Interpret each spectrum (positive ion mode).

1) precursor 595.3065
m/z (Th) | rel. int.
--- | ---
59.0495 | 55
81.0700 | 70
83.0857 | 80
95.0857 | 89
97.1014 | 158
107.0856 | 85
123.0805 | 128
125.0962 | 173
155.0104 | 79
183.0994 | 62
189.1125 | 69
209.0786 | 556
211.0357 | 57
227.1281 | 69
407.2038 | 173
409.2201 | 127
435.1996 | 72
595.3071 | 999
Candidate ion formulas, none certain: C29H48NaO11+ (score 0.10, explains 100%). Low-mass fragments fit 107.0856 C8H11+, 97.1014 C7H13+, 95.0857 C7H11+, 83.0857 C6H11+, 81.0700 C6H9+, 59.0495 C3H7O+. RT = 280 s

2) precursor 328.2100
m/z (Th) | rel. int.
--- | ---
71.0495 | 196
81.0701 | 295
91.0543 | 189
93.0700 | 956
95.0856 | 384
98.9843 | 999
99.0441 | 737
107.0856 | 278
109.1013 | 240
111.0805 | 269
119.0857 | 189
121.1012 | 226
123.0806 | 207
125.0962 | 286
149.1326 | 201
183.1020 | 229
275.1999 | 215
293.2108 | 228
C17H30NO5+; most likely C17H26O5 as [M+NH4]+. No structure assigned. Confidence 0.86. RT = 281 s.
Annotated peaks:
- 183.1020 C10H15O3+
- 149.1326 C11H17+
- 119.0857 C9H11+
- 111.0805 C7H11O+
- 109.1013 C8H13+
- 107.0856 C8H11+
- 99.0441 C5H7O2+
- 95.0856 C7H11+
- 93.0700 C7H9+
- 91.0543 C7H7+
- 81.0701 C6H9+
- 71.0495 C4H7O+

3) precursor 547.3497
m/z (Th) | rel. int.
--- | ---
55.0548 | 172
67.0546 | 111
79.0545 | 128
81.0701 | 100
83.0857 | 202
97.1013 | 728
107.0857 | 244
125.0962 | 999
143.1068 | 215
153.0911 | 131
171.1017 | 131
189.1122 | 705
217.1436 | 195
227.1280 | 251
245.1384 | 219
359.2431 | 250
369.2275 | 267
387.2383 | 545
C28H51O10+; most likely C28H50O10 as [M+H]+. No structure assigned. Confidence 0.84. RT = 281 s.
Annotated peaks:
- 387.2383 C20H35O7+
- 369.2275 C20H33O6+
- 359.2431 C19H35O6+
- 245.1384 C12H21O5+
- 227.1280 C12H19O4+
- 217.1436 C11H21O4+
- 189.1122 C9H17O4+
- 171.1017 C9H15O3+
- 153.0911 C9H13O2+
- 143.1068 C8H15O2+
- 107.0857 C8H11+
- 97.1013 C7H13+
- 83.0857 C6H11+
- 81.0701 C6H9+
- 79.0545 C6H7+
- 67.0546 C5H7+
- 55.0548 C4H7+

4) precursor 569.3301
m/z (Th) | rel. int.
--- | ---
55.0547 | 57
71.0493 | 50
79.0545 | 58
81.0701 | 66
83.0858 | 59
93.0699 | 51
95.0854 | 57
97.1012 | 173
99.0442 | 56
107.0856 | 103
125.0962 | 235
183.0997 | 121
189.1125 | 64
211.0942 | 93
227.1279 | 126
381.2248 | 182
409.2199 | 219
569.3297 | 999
Tentative composition C28H50NaO10+. RT = 281 s.
Annotated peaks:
- 569.3297 C28H50NaO10+ precursor
- 409.2199 C20H34NaO7+
- 381.2248 C19H34NaO6+
- 227.1279 C12H19O4+
- 211.0942 C9H16NaO4+
- 189.1125 C9H17O4+
- 183.0997 C8H16NaO3+
- 107.0856 C8H11+
- 99.0442 C5H7O2+
- 97.1012 C7H13+
- 95.0854 C7H11+
- 93.0699 C7H9+
- 83.0858 C6H11+
- 81.0701 C6H9+
- 79.0545 C6H7+
- 71.0493 C4H7O+
- 55.0547 C4H7+

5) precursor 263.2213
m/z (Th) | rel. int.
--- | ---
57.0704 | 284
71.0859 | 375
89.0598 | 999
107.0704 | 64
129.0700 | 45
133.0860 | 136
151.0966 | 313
Likely 2-[2-(2-octoxyethoxy)ethoxy]ethanol, CCCCCCCCOCCOCCOCCO (C14H30O4, [M+H]+). Likely class: Organooxygen compounds. Confidence 0.71. RT = 281 s.
Chance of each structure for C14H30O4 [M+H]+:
- 2-[2-(2-octoxyethoxy)ethoxy]ethanol, CCCCCCCCOCCOCCOCCO, p=0.71
- 2-[2-[2-(2-ethylhexoxy)ethoxy]ethoxy]ethanol, CCCCC(CC)COCCOCCOCCO, p=0.04
- not listed, p=0.25
Annotated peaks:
- 151.0966 C6H15O4+
- 107.0704 C4H11O3+
- 71.0859 C5H11+
- 57.0704 C4H9+

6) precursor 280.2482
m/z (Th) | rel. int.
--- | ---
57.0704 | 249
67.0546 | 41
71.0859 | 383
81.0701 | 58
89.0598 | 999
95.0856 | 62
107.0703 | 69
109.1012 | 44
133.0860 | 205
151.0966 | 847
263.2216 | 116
Tentatively 2-[2-(2-octoxyethoxy)ethoxy]ethanol, CCCCCCCCOCCOCCOCCO (C14H30O4, [M+NH4]+). Likely class: Organooxygen compounds. Confidence 0.58. RT = 282 s.
Chance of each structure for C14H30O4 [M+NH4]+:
- 2-[2-(2-octoxyethoxy)ethoxy]ethanol, CCCCCCCCOCCOCCOCCO, p=0.58
- 2-[2-[2-(2-ethylhexoxy)ethoxy]ethoxy]ethanol, CCCCC(CC)COCCOCCOCCO, p=0.04
- not listed, p=0.38
Annotated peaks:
- 263.2216 C14H31O4+
- 151.0966 C6H15O4+
- 109.1012 C8H13+
- 107.0703 C4H11O3+
- 95.0856 C7H11+
- 81.0701 C6H9+
- 71.0859 C5H11+
- 67.0546 C5H7+
- 57.0704 C4H9+

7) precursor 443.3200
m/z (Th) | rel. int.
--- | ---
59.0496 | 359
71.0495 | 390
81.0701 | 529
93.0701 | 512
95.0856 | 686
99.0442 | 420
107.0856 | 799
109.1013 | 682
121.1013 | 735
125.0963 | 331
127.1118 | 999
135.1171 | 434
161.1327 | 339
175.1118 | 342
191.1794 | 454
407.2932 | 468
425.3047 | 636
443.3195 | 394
Low-mass fragments fit 161.1327 C12H17+, 135.1171 C10H15+, 109.1013 C8H13+, 107.0856 C8H11+, 95.0856 C7H11+, 93.0701 C7H9+, 81.0701 C6H9+, 59.0496 C3H7O+. RT = 282 s

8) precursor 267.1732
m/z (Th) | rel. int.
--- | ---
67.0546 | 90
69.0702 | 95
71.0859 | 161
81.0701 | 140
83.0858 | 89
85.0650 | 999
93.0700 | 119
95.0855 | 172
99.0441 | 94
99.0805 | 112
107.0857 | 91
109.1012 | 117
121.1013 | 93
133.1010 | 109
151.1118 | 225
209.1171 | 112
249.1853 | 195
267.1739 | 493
Tentative composition C19H23O+. Confidence 0.75. RT = 282 s.
Annotated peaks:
- 267.1739 C19H23O+ precursor
- 151.1118 C10H15O+
- 109.1012 C8H13+
- 107.0857 C8H11+
- 99.0805 C6H11O+
- 95.0855 C7H11+
- 93.0700 C7H9+
- 85.0650 C5H9O+
- 83.0858 C6H11+
- 81.0701 C6H9+
- 71.0859 C5H11+
- 69.0702 C5H9+
- 67.0546 C5H7+

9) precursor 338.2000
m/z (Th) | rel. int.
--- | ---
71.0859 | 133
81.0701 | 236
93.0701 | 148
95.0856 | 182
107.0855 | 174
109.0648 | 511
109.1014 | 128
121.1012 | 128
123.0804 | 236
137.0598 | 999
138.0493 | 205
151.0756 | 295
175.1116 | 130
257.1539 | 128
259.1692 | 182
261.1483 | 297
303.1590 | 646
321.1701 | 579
Low-mass fragments fit 109.1014 C8H13+, 107.0855 C8H11+, 95.0856 C7H11+, 93.0701 C7H9+, 81.0701 C6H9+, 71.0859 C5H11+. RT = 282 s

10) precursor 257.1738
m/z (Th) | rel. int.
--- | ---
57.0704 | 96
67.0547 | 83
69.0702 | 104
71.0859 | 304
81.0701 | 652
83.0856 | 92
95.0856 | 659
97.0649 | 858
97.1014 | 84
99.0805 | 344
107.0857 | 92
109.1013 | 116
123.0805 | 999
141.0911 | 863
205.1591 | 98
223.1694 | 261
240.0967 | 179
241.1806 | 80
C14H25O4+; most likely C14H24O4 as [M+H]+. No structure assigned. Confidence 0.81. RT = 283 s.
Annotated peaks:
- 141.0911 C8H13O2+
- 109.1013 C8H13+
- 107.0857 C8H11+
- 99.0805 C6H11O+
- 97.1014 C7H13+
- 97.0649 C6H9O+
- 95.0856 C7H11+
- 83.0856 C6H11+
- 81.0701 C6H9+
- 71.0859 C5H11+
- 69.0702 C5H9+
- 67.0547 C5H7+
- 57.0704 C4H9+

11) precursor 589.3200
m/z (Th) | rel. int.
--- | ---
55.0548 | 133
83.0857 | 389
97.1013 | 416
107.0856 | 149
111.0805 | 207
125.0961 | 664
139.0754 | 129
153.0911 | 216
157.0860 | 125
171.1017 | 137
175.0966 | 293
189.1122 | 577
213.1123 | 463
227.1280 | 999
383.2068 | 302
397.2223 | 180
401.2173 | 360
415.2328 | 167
Tentative composition C29H49O12+. RT = 283 s.
Annotated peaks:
- 415.2328 C21H35O8+
- 401.2173 C20H33O8+
- 397.2223 C21H33O7+
- 383.2068 C20H31O7+
- 227.1280 C12H19O4+
- 213.1123 C11H17O4+
- 189.1122 C9H17O4+
- 175.0966 C8H15O4+
- 171.1017 C9H15O3+
- 157.0860 C8H13O3+
- 153.0911 C9H13O2+
- 139.0754 C8H11O2+
- 111.0805 C7H11O+
- 107.0856 C8H11+
- 97.1013 C7H13+
- 83.0857 C6H11+
- 55.0548 C4H7+

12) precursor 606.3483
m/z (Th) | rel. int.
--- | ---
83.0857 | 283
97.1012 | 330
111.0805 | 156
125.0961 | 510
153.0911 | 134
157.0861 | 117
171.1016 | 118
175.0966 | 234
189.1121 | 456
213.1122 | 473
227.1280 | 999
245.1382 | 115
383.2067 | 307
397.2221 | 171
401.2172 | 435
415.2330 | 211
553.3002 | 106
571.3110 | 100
Tentative composition C29H52NO12+. RT = 283 s.
Annotated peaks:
- 571.3110 C29H47O11+
- 553.3002 C29H45O10+
- 415.2330 C21H35O8+
- 401.2172 C20H33O8+
- 397.2221 C21H33O7+
- 383.2067 C20H31O7+
- 245.1382 C12H21O5+
- 227.1280 C12H19O4+
- 213.1122 C11H17O4+
- 189.1121 C9H17O4+
- 175.0966 C8H15O4+
- 171.1016 C9H15O3+
- 157.0861 C8H13O3+
- 153.0911 C9H13O2+
- 111.0805 C7H11O+
- 97.1012 C7H13+
- 83.0857 C6H11+

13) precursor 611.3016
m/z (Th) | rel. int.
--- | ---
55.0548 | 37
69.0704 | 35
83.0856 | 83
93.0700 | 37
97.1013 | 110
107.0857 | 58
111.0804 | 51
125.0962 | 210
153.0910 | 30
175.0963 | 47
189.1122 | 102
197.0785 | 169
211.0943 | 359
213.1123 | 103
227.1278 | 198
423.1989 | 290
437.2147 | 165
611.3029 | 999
Tentative composition C29H48NaO12+. RT = 283 s.
Annotated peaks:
- 611.3029 C29H48NaO12+ precursor
- 423.1989 C20H32NaO8+
- 227.1278 C12H19O4+
- 213.1123 C11H17O4+
- 211.0943 C9H16NaO4+
- 197.0785 C8H14NaO4+
- 189.1122 C9H17O4+
- 175.0963 C8H15O4+
- 153.0910 C9H13O2+
- 111.0804 C7H11O+
- 107.0857 C8H11+
- 97.1013 C7H13+
- 93.0700 C7H9+
- 83.0856 C6H11+
- 69.0704 C5H9+
- 55.0548 C4H7+

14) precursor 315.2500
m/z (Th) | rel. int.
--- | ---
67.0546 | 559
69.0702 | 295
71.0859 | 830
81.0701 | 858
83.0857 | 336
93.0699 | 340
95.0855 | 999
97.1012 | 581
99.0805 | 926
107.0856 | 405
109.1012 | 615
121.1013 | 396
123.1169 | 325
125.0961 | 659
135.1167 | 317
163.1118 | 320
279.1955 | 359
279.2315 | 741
Low-mass fragments fit 109.1012 C8H13+, 107.0856 C8H11+, 97.1012 C7H13+, 95.0855 C7H11+, 93.0699 C7H9+, 83.0857 C6H11+, 81.0701 C6H9+, 71.0859 C5H11+, 69.0702 C5H9+, 67.0546 C5H7+. RT = 284 s

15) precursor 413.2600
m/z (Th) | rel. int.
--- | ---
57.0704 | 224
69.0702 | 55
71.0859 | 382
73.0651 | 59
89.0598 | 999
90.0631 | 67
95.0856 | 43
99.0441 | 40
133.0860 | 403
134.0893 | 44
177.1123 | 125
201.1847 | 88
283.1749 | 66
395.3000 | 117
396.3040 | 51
Low-mass fragments fit 89.0598 C4H9O2+, 71.0859 C5H11+, 69.0702 C5H9+, 57.0704 C4H9+. Often a marker: 89.0598 (polyethylene glycol unit); isomers are possible. RT = 285 s

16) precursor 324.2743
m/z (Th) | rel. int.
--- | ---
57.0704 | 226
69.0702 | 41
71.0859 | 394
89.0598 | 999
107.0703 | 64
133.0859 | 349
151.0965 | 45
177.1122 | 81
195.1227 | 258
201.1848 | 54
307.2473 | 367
Tentatively CCCCCCCCOCCOCCOCCOCCO (C16H34O5, [M+NH4]+). Likely class: Organooxygen compounds. Confidence 0.65. RT = 285 s.
Chance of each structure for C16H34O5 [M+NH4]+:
- CCCCCCCCOCCOCCOCCOCCO, p=0.65
- not listed, p=0.35
Annotated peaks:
- 307.2473 C16H35O5+
- 195.1227 C8H19O5+
- 177.1122 C8H17O4+
- 151.0965 C6H15O4+
- 107.0703 C4H11O3+
- 89.0598 C4H9O2+
- 71.0859 C5H11+
- 69.0702 C5H9+
- 57.0704 C4H9+

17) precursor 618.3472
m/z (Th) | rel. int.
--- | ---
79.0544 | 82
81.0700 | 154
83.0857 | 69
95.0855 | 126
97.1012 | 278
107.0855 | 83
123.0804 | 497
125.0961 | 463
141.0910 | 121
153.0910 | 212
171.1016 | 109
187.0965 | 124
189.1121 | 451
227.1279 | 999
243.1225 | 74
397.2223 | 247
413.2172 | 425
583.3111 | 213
Tentative composition C30H52NO12+. This ion alone may not settle the call. Confidence 0.61. RT = 285 s.
Annotated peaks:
- 583.3111 C30H47O11+
- 413.2172 C21H33O8+
- 397.2223 C21H33O7+
- 243.1225 C12H19O5+
- 227.1279 C12H19O4+
- 189.1121 C9H17O4+
- 187.0965 C9H15O4+
- 171.1016 C9H15O3+
- 153.0910 C9H13O2+
- 141.0910 C8H13O2+
- 107.0855 C8H11+
- 97.1012 C7H13+
- 95.0855 C7H11+
- 83.0857 C6H11+
- 81.0700 C6H9+
- 79.0544 C6H7+

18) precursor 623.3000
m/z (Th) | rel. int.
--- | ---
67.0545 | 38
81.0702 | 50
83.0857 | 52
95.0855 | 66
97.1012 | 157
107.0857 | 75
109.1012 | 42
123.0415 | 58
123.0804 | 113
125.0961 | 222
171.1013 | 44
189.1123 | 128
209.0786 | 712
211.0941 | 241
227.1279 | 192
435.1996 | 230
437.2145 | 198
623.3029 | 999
Tentative composition C30H48NaO12+. Confidence 0.58. RT = 285 s.
Annotated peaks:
- 623.3029 C30H48NaO12+ precursor
- 227.1279 C12H19O4+
- 211.0941 C9H16NaO4+
- 209.0786 C9H14NaO4+
- 189.1123 C9H17O4+
- 171.1013 C9H15O3+
- 123.0415 C5H8NaO2+
- 109.1012 C8H13+
- 107.0857 C8H11+
- 97.1012 C7H13+
- 95.0855 C7H11+
- 83.0857 C6H11+
- 81.0702 C6H9+
- 67.0545 C5H7+

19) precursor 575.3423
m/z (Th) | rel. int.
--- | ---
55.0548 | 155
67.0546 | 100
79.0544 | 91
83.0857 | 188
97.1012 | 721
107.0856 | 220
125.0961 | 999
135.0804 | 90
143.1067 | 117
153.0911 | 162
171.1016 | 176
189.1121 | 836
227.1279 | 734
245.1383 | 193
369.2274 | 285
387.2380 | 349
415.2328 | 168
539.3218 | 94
Tentative composition C29H51O11+. RT = 286 s.
Annotated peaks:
- 539.3218 C29H47O9+
- 415.2328 C21H35O8+
- 387.2380 C20H35O7+
- 369.2274 C20H33O6+
- 245.1383 C12H21O5+
- 227.1279 C12H19O4+
- 189.1121 C9H17O4+
- 171.1016 C9H15O3+
- 153.0911 C9H13O2+
- 143.1067 C8H15O2+
- 135.0804 C9H11O+
- 107.0856 C8H11+
- 97.1012 C7H13+
- 83.0857 C6H11+
- 79.0544 C6H7+
- 67.0546 C5H7+
- 55.0548 C4H7+

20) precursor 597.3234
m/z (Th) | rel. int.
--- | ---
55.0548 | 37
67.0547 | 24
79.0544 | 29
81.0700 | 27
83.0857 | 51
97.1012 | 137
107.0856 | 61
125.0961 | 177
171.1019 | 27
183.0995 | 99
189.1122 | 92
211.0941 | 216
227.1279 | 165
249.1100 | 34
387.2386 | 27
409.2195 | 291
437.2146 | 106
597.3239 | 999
Tentative composition C29H50NaO11+. RT = 287 s.
Annotated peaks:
- 597.3239 C29H50NaO11+ precursor
- 437.2146 C21H34NaO8+
- 409.2195 C20H34NaO7+
- 387.2386 C20H35O7+
- 249.1100 C12H18NaO4+
- 227.1279 C12H19O4+
- 211.0941 C9H16NaO4+
- 189.1122 C9H17O4+
- 183.0995 C8H16NaO3+
- 171.1019 C9H15O3+
- 107.0856 C8H11+
- 97.1012 C7H13+
- 83.0857 C6H11+
- 81.0700 C6H9+
- 79.0544 C6H7+
- 67.0547 C5H7+
- 55.0548 C4H7+

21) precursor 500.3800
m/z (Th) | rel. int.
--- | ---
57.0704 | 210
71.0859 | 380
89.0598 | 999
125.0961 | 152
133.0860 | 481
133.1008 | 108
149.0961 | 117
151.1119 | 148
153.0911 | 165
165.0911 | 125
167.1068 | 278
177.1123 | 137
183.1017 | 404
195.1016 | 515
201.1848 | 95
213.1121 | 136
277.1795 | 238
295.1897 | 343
C24H54NO9+; most likely C24H50O9 as [M+NH4]+. No structure assigned. Confidence 0.71. RT = 287 s.
Chance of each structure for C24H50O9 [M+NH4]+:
- CCCCCCCCOCCOCCOCCOCCOCCOCCOCCOCCO, p=0.36
- not listed, p=0.64
Annotated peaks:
- 213.1121 C11H17O4+
- 201.1848 C12H25O2+
- 195.1016 C11H15O3+
- 183.1017 C10H15O3+
- 177.1123 C8H17O4+
- 167.1068 C10H15O2+
- 165.0911 C10H13O2+
- 153.0911 C9H13O2+
- 151.1119 C10H15O+
- 149.0961 C10H13O+
- 89.0598 C4H9O2+
- 71.0859 C5H11+
- 57.0704 C4H9+

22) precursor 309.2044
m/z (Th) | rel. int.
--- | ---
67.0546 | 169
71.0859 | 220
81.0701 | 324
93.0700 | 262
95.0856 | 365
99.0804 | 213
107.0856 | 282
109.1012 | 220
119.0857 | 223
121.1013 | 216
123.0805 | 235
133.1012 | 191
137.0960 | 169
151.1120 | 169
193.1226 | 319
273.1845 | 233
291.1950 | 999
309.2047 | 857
A weak lead: FA 18:4;O2, C18H28O4, [M+H]+. Confidence 0.58. RT = 287 s.
Annotated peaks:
- 309.2047 C18H29O4+ precursor
- 291.1950 C18H27O3+
- 273.1845 C18H25O2+
- 193.1226 C12H17O2+
- 151.1120 C10H15O+
- 137.0960 C9H13O+
- 119.0857 C9H11+
- 109.1012 C8H13+
- 107.0856 C8H11+
- 99.0804 C6H11O+
- 95.0856 C7H11+
- 93.0700 C7H9+
- 81.0701 C6H9+
- 71.0859 C5H11+
- 67.0546 C5H7+

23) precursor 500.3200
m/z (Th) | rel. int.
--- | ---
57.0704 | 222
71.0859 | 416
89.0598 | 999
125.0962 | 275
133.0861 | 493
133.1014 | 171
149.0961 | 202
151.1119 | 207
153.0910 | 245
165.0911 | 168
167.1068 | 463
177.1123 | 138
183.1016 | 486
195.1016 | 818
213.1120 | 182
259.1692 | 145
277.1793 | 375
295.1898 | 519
Candidate ion formulas, none certain: C26H46NO8+ (score 0.27, explains 100%). Low-mass fragments fit 89.0598 C4H9O2+, 71.0859 C5H11+, 57.0704 C4H9+. Often a marker: 89.0598 (polyethylene glycol unit); isomers are possible. RT = 287 s

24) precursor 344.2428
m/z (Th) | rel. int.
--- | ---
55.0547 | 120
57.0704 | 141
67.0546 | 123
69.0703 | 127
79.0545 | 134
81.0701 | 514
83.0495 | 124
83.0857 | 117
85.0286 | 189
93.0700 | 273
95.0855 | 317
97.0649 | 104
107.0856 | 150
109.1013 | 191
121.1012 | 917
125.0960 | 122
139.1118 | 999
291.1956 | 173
C18H34NO5+; most likely C18H30O5 as [M+NH4]+. No structure assigned. A better scan would help confirm this. Confidence 0.75. RT = 288 s.
Annotated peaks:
- 291.1956 C18H27O3+
- 139.1118 C9H15O+
- 109.1013 C8H13+
- 107.0856 C8H11+
- 97.0649 C6H9O+
- 95.0855 C7H11+
- 93.0700 C7H9+
- 85.0286 C4H5O2+
- 83.0857 C6H11+
- 83.0495 C5H7O+
- 81.0701 C6H9+
- 79.0545 C6H7+
- 69.0703 C5H9+
- 67.0546 C5H7+
- 57.0704 C4H9+
- 55.0547 C4H7+

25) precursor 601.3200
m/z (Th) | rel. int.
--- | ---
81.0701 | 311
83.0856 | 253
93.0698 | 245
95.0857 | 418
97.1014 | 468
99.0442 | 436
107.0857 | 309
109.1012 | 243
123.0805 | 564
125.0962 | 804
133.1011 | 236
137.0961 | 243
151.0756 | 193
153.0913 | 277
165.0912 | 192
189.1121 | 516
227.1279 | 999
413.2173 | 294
C30H49O12+; most likely C30H48O12 as [M+H]+. No structure assigned. A better scan would help confirm this. Confidence 0.81. RT = 288 s.
Annotated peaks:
- 413.2173 C21H33O8+
- 227.1279 C12H19O4+
- 189.1121 C9H17O4+
- 165.0912 C10H13O2+
- 153.0913 C9H13O2+
- 151.0756 C9H11O2+
- 137.0961 C9H13O+
- 109.1012 C8H13+
- 107.0857 C8H11+
- 99.0442 C5H7O2+
- 97.1014 C7H13+
- 95.0857 C7H11+
- 93.0698 C7H9+
- 83.0856 C6H11+
- 81.0701 C6H9+

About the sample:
Sample origin: Homo sapiens
Acquired on: Q Exactive
Extract: ethanol-water (9:1)
Material: anal region
Clinical group: healthy
Method: C18 positive ESI, Q Exactive
Title: Amerindians UrbanizationGradient
Keywords: feces, urine, skin, urban
